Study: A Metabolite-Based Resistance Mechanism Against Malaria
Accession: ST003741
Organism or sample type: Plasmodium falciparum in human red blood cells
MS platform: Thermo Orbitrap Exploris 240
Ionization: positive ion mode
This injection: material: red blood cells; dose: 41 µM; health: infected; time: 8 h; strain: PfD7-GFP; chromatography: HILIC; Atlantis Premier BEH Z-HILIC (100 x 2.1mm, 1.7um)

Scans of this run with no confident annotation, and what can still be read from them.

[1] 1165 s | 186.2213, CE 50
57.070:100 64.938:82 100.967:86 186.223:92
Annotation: The ion is C12H28N+. The spectrum may be mixed.

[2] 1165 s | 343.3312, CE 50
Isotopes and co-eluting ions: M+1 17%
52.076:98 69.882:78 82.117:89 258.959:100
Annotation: Ion formula probably C20H43N2O2+. Much of the strong signal is not assigned to this ion.

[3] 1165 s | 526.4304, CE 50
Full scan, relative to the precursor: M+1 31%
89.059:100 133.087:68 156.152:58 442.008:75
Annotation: Ion formula probably C27H60NO8+.

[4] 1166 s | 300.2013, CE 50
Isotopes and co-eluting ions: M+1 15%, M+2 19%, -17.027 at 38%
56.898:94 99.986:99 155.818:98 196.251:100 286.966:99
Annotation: The ion is C12H30NO7+. This scan alone may not settle the call. Much of the strong signal is not assigned to this ion.

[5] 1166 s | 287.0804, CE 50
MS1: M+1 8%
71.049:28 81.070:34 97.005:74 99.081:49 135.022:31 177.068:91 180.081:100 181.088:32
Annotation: Fragment formulas: 177.068 C7H14O3P+, 99.081 C6H11O+, 97.005 CH6O3P+, 81.070 C6H9+, 71.049 C4H7O+. Ion formula probably C9H21O6P2+. (p = 0.70).
Chance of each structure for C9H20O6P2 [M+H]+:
  CCC1(COP(C)(=O)OC)COP(C)(=O)OC1, p=0.26
  other, p=0.74

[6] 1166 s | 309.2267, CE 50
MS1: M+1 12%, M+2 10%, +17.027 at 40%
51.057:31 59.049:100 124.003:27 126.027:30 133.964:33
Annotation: C15H33O6+; most likely C15H32O6 as [M+H]+. No structure assigned. Much of the strong signal is not assigned to this ion.

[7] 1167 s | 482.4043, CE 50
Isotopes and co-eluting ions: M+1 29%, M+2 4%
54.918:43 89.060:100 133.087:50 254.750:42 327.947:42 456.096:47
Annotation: The ion is C25H56NO7+. This scan alone may not settle the call. Much of the strong signal is not assigned to this ion.

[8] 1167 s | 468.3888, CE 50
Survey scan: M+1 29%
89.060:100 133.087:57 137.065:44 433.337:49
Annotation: Ion formula probably C24H54NO7+. This scan alone may not settle the call.

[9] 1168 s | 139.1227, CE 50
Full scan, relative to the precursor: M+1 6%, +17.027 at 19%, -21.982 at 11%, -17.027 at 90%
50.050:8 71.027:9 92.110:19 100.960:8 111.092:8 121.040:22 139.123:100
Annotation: The ion is C8H15N2+. This scan alone may not settle the call.

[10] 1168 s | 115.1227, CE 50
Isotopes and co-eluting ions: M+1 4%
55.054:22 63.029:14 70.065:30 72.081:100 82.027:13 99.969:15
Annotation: Fragment formulas: 72.081 C4H10N+, 70.065 C4H8N+, 55.054 C4H7+. C6H15N2+; most likely C6H14N2 as [M+H]+. No structure assigned. (p = 0.72).
Chance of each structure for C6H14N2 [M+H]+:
  2,4,5-trimethylimidazolidine, CC1NC(C)C(C)N1, p=0.05
  2-methyl-1,3-diazepane, CC1NCCCCN1, p=0.04
  N'-ethenylbutane-1,4-diamine, C=CNCCCCN, p=0.04
  2-(aziridin-1-yl)-2-methylpropan-1-amine, CC(C)(CN)N1CC1, p=0.03
  other, p=0.84

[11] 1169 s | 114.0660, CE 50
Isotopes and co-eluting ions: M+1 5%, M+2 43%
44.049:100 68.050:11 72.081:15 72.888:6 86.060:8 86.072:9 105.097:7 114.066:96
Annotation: Main product ions: 86.072 C3H8N3+, 44.049 C2H6N+. Likely Creatinine, CN1CC(=O)NC1=N (C4H7N3O, [M+H]+). Likely class: Carboxylic acids and derivatives. (p = 0.86).
Chance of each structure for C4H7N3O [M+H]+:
  Creatinine, CN1CC(=O)NC1=N, p=0.86
  other, p=0.14

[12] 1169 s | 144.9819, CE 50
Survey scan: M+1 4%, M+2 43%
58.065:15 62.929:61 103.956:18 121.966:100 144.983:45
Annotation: Reads as inorganic or metal-containing ion. This scan alone may not settle the call. (p = 0.78)

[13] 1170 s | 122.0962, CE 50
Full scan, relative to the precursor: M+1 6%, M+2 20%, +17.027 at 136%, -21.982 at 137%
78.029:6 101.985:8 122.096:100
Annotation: Ion formula probably C8H12N+. Another ion of the same compound would help confirm this.

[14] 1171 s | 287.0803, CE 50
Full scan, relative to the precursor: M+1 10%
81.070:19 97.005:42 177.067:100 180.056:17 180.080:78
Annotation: Fragments: 177.067 C7H14O3P+, 97.005 CH6O3P+. C9H21O6P2+; most likely C9H20O6P2 as [M+H]+. No structure assigned. (p = 0.73).
Chance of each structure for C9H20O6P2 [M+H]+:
  CCC1(COP(C)(=O)OC)COP(C)(=O)OC1, p=0.31
  other, p=0.69

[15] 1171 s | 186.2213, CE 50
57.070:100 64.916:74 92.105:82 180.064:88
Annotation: The ion is C12H28N+. Much of the strong signal is not assigned to this ion. The spectrum may be mixed.
